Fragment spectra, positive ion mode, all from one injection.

Spectrum(id="S1", pepmass=60.0442, peak_list={60.0443: (10000, "precursor"), 43.0177: (2498, "C2H3O+ (loss of NH3)"), 42.0338: (1693, "C2H4N+ (loss of H2O)"), 53.1955: 226, 55.0445: 198})
Annotation: Composition C2H6NO+; not identified further. Possibly formed in the source. (p = 0.99). Elutes at 14.4 min. CE 50.

Spectrum(id="S2", pepmass=90.0548, precursor_charge="1+", peak_list={44.0494: (10000, "C2H6N+ (loss of CH2O2)"), 72.0807: 607, 90.0550: (495, "precursor")})
Annotation: [M+H]+ of C3H7NO2; best candidate, uncertain: Alanine, CC(N)C(=O)O. Likely class: Carboxylic acids and derivatives. (p = 0.51). Elutes at 14.4 min. CE 50.
Structure candidates for C3H7NO2 [M+H]+, most likely first: Alanine, CC(N)C(=O)O (0.51); Sarcosine, CNCC(=O)O (0.13); not listed (0.36)

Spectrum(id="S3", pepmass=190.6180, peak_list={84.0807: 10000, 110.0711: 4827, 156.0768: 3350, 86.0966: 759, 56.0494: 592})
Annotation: Unassigned. Elutes at 14.4 min. CE 50.

Spectrum(id="S4", pepmass=392.1661, peak_list={70.0652: (10000, "C4H8N+"), 84.0444: (8018, "C4H6NO+"), 84.0807: (5513, "C5H10N+"), 60.0445: (4617, "C2H6NO+"), 294.0882: 3464, 70.9225: 2659})
Annotation: Ion formula probably C15H26N3O9+. (p = 0.50). Elutes at 14.4 min. CE 50.

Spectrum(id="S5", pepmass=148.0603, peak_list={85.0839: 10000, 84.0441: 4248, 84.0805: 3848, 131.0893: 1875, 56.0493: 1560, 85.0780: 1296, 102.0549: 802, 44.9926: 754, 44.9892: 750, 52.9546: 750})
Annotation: Composition C5H10NO4+; not identified further. Possibly formed in the source. Some main peaks are unassigned, so the spectrum may be mixed. The spectrum may be mixed. Elutes at 14.3 min. CE 50.

Spectrum(id="S6", pepmass=338.1818, precursor_charge="1+", peak_list={70.0650: (10000, "C4H8N+"), 175.1189: (2126, "C6H15N4O2+ (loss of C9H9NO2)"), 60.0556: 1422, 112.0868: (1251, "C5H10N3+"), 338.1837: (1039, "precursor"), 321.1555: (894, "C15H21N4O4+ (loss of NH3)"), 136.0754: (641, "C8H10NO+"), 116.0706: (457, "C5H10NO2+")})
Annotation: Tentatively Arginyltyrosine, N=C(N)NCCCC(N)C(=O)NC(Cc1ccc(O)cc1)C(=O)O or a related isomer (C15H23N5O4, [M+H]+). Likely class: Carboxylic acids and derivatives. (p = 0.51). Elutes at 14.3 min. CE 50.
Structure candidates for C15H23N5O4 [M+H]+, most likely first: Arginyltyrosine, N=C(N)NCCCC(N)C(=O)NC(Cc1ccc(O)cc1)C(=O)O (0.13); Kyotorphin, N=C(N)NCCCC(NC(=O)C(N)Cc1ccc(O)cc1)C(=O)O (0.10); not listed (0.77)

Spectrum(id="S7", pepmass=447.2307, precursor_charge="1+", peak_list={70.0649: (10000, "C4H8N+"), 101.0707: (4314, "C4H9N2O+"), 115.0867: (2460, "C5H11N2O+"), 112.0870: (2280, "C5H10N3+"), 84.0808: (2230, "C5H10N+"), 447.2284: (1733, "precursor"), 302.1454: (1624, "C11H20N5O5+ (loss of C5H11N3O2)"), 129.0657: (1547, "C5H9N2O2+"), 129.1018: (1443, "C6H13N2O+"), 169.1097: 1293})
Annotation: Ion C16H31N8O7+, likely [M+H]+ of C16H30N8O7; structure open. Likely class: Polypeptides. (p = 0.83). Elutes at 14.4 min. CE 50.

Spectrum(id="S8", pepmass=70.0649, precursor_charge="1+", peak_list={70.0650: (10000, "precursor"), 43.0541: (111, "C3H7+ (loss of HCN)"), 41.0385: (70, "C3H5+ (loss of CH3N)"), 68.0493: 65})
Annotation: Composition C4H8N+; not identified further. Possibly formed in the source. (p = 0.99). Elutes at 14.4 min. CE 50.

Spectrum(id="S9", pepmass=285.1653, peak_list={134.0809: (10000, "C5H12NO3+ (loss of C5H13NO4)"), 122.0810: (5283, "C4H12NO3+ (loss of C6H13NO4)"), 110.0717: 3706, 104.0709: (2717, "C4H10NO2+ (loss of C6H15NO5)"), 116.0702: (1632, "C5H10NO2+ (loss of C5H15NO5)"), 57.0335: (1422, "C3H5O+"), 86.0600: (1158, "C4H8NO+ (loss of C6H17NO6)"), 83.0602: (1064, "C4H7N2+"), 56.0494: (1032, "C3H6N+"), 84.0809: (952, "C5H10N+")})
Annotation: Ion C10H25N2O7+, likely [M+H]+ of C10H24N2O7; structure open. (p = 0.80). Elutes at 14.4 min. CE 50.
Structure candidates for C10H24N2O7 [M+H]+, most likely first: OCC(CO)(CO)NCOCNC(CO)(CO)CO (in silico) (0.13); not listed (0.87)

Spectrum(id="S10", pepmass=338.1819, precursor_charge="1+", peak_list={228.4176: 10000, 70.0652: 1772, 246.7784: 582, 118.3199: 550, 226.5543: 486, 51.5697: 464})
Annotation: Composition C15H24N5O4+; not identified further. This scan alone may not settle the call. Some main peaks are unassigned, so the spectrum may be mixed. Elutes at 14.4 min. CE 50.

Spectrum(id="S11", pepmass=74.0599, peak_list={74.0599: (10000, "precursor"), 56.0494: (9146, "C3H6N+ (loss of H2O)"), 57.0334: (3623, "C3H5O+ (loss of NH3)"), 70.9828: 376, 65.8411: 374, 55.6833: 370})
Annotation: Composition C3H8NO+; not identified further. Possibly formed in the source. (p = 1.00). Elutes at 14.4 min. CE 50.

Spectrum(id="S12", pepmass=310.1759, peak_list={84.0806: (10000, "C5H10N+"), 129.1021: (566, "C6H13N2O+ (loss of C9H11NO3)")})
Annotation: Tentatively H-Lys-Tyr-OH, NCCCCC(N)C(=O)NC(Cc1ccc(O)cc1)C(=O)O or a related isomer (C15H23N3O4, [M+H]+). Likely class: Carboxylic acids and derivatives. (p = 0.53). Elutes at 14.3 min. CE 50.
Structure candidates for C15H23N3O4 [M+H]+, most likely first: H-Lys-Tyr-OH, NCCCCC(N)C(=O)NC(Cc1ccc(O)cc1)C(=O)O (0.35); tyrosyllysine, NCCCCC(NC(=O)C(N)Cc1ccc(O)cc1)C(=O)O (0.07); not listed (0.58)

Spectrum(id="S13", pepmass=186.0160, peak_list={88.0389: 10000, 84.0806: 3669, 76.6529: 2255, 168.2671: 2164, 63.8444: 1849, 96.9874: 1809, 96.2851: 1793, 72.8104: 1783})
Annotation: Ion C3H9NO6P+, likely [M+H]+ of C3H8NO6P; structure open. Some main peaks are unassigned, so the spectrum may be mixed. Elutes at 14.4 min. CE 50.

Spectrum(id="S14", pepmass=115.0864, peak_list={70.0650: (10000, "C4H8N+ (loss of CH3NO)"), 115.0861: (488, "precursor")})
Annotation: Composition C5H11N2O+; not identified further. Likely class: Carboxylic acids and derivatives. This scan alone may not settle the call. (p = 0.98). Elutes at 14.4 min. CE 50.
Structure candidates, most likely first: Ornithine, NCCCC(N)C(=O)O as [M+H-H2O]+ (0.30); prolinamide, NC(=O)C1CCCN1 as [M+H]+ (0.07); 3-aminopiperidin-2-one, NC1CCCNC1=O as [M+H]+ (0.04); not listed (0.59)

Spectrum(id="S15", pepmass=115.0864, peak_list={70.0650: (10000, "C4H8N+ (loss of CH3NO)"), 115.0867: (941, "precursor")})
Annotation: Composition C5H11N2O+; not identified further. Likely class: Carboxylic acids and derivatives. (p = 1.00). Elutes at 14.3 min. CE 50.
Structure candidates, most likely first: 3-aminopiperidin-2-one, NC1CCCNC1=O as [M+H]+ (0.27); Ornithine, NCCCC(N)C(=O)O as [M+H-H2O]+ (0.27); prolinamide, NC(=O)C1CCCN1 as [M+H]+ (0.07); not listed (0.39)

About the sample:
Organism or sample type: Escherichia coli
Acquired on: Thermo Orbitrap Exploris 240
Sample metadata: strain: clinical isolate; time: 0 h; dose: 4x MIC; material: culture supernatant
Study: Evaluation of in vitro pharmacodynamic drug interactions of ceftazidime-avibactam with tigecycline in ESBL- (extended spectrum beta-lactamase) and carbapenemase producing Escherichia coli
